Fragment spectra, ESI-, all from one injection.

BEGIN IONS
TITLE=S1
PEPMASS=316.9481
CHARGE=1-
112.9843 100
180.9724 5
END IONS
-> Reads as inorganic or metal-containing ion. It comes off at 35 s. Collision energy 40.

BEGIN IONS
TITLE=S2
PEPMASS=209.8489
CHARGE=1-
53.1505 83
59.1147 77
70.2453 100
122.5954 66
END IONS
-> Reads as inorganic or metal-containing ion. A better scan would help confirm this. It comes off at 33 s. Collision energy 40.

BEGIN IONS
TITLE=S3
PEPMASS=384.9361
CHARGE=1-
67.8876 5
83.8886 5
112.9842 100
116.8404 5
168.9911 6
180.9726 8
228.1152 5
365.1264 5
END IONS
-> Reads as inorganic or metal-containing ion. It comes off at 35 s. Collision energy 40.

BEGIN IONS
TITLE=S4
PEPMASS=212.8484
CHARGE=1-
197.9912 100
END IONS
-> Reads as inorganic or metal-containing ion. A better scan would help confirm this. It comes off at 33 s. Collision energy 40.

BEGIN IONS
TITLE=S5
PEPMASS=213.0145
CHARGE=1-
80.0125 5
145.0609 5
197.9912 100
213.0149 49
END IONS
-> Ranked ion formulas (unconfirmed): C9H10O2PS- 0.27. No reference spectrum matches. It comes off at 34 s. Collision energy 40.

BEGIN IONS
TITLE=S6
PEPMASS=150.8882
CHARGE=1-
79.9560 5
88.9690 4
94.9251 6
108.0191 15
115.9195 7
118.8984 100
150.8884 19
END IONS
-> Reads as inorganic or metal-containing ion. It comes off at 34 s. Collision energy 40.

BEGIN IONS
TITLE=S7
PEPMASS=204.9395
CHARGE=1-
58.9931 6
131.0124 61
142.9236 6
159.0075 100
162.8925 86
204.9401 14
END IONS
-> Reads as inorganic or metal-containing ion. A better scan would help confirm this. It comes off at 36 s. Collision energy 40.

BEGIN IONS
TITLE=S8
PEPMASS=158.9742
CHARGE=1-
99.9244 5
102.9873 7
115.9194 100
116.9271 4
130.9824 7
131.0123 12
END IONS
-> Reads as inorganic or metal-containing ion. It comes off at 35 s. Collision energy 40.

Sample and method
Sample origin: Mus musculus
Mass spectrometer: Thermo Q Exactive Plus Orbitrap
Treatment: transverse aortic constriction
Time: 8 weeks post-surgery
Material: heart
Genotype: Fgf21 floxed control (wild type)
Method: negative ion mode, reversed phase C18
This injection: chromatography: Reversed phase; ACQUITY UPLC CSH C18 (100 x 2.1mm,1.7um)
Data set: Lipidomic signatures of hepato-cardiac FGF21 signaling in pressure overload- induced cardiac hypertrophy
